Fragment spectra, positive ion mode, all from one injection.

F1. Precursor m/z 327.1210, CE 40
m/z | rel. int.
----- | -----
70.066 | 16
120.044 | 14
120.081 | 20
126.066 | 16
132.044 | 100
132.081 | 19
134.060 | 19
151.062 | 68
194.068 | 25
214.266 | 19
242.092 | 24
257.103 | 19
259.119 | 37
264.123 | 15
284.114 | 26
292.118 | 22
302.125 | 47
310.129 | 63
Fragments with one fitting formula: 132.081 C9H10N+, 126.066 C5H8N3O+, 120.081 C8H10N+, 70.066 C4H8N+. No confident formula. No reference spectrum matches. The spectrum may be mixed. RT = 301 s

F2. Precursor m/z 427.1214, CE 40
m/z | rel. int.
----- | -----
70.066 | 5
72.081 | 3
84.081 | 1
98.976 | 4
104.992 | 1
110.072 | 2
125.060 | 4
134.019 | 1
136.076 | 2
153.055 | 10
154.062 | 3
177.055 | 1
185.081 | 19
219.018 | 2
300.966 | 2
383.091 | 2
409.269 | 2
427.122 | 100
Fragments with one fitting formula: 125.060 C7H9O2+, 110.072 C5H8N3+, 84.081 C5H10N+, 72.081 C4H10N+, 70.066 C4H8N+. No confident formula. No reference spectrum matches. RT = 302 s

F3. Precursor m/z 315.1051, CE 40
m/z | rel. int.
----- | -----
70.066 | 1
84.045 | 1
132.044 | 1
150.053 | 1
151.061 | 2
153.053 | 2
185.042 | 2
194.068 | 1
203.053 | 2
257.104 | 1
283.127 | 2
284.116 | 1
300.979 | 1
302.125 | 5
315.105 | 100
Precursor loses C6H10O5 to 153.053. Fragments with one fitting formula: 84.045 C4H6NO+, 70.066 C4H8N+. No confident formula. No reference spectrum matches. RT = 302 s

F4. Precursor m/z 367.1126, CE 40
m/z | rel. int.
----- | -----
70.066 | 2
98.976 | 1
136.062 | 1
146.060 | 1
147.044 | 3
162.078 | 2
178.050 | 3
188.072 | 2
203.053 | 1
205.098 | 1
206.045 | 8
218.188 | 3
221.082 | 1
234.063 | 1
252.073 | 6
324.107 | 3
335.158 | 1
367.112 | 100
Precursor loses HNCO to 324.107. Fragments with one fitting formula: 162.078 C7H8N5+, 70.066 C4H8N+. Candidate ion formulas, none certain: C15H16N6NaO4+, score 0.10. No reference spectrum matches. RT = 301 s

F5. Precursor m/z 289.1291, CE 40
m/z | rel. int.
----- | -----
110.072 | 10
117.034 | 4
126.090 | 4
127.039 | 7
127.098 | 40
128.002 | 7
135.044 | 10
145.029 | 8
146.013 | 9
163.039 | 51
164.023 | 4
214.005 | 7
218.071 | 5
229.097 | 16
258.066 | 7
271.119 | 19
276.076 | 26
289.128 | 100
Precursor loses H2O to 271.119. Fragments with one fitting formula: 127.098 C5H11N4+, 110.072 C5H8N3+. No confident formula. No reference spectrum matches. RT = 301 s

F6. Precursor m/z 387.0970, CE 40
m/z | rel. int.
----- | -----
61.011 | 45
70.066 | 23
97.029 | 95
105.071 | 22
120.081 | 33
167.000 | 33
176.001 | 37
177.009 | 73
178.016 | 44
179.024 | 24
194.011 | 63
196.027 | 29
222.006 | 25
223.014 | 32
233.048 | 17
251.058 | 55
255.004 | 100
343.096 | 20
Fragments with one fitting formula: 120.081 C8H10N+, 105.071 C8H9+, 97.029 C5H5O2+, 70.066 C4H8N+. Candidate ion formulas, none certain: C14H19N4O7S+, score 0.45. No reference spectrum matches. The spectrum may be mixed. RT = 302 s

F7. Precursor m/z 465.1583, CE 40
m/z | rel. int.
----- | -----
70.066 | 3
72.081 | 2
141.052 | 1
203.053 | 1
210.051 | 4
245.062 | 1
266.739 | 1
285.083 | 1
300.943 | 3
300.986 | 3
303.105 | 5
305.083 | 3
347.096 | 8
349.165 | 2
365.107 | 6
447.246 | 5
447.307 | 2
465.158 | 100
Precursor loses C12H20O10 to 141.052. Fragments with one fitting formula: 72.081 C4H10N+, 70.066 C4H8N+. No confident formula. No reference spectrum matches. RT = 301 s

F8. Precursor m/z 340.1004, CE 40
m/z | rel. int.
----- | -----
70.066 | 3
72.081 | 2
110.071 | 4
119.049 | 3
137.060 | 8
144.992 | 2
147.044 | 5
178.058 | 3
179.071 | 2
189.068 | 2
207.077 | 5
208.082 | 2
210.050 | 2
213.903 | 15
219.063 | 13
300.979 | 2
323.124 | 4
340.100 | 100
Fragments with one fitting formula: 110.071 C5H8N3+, 72.081 C4H10N+, 70.066 C4H8N+. No confident formula. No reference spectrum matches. RT = 301 s

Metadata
Organism or sample type: Triticum aestivum
Instrument: Thermo Q Exactive HF-X Orbitrap
Run details: extract: 80% methanol; strain: Zhoumai 22; material: grain; method: positive polarity, C18; chromatography: Reversed phase; Thermo Hypersil GOLD C18 (100 x 2.1mm, 1.9um); sample source: wheat grains
Project: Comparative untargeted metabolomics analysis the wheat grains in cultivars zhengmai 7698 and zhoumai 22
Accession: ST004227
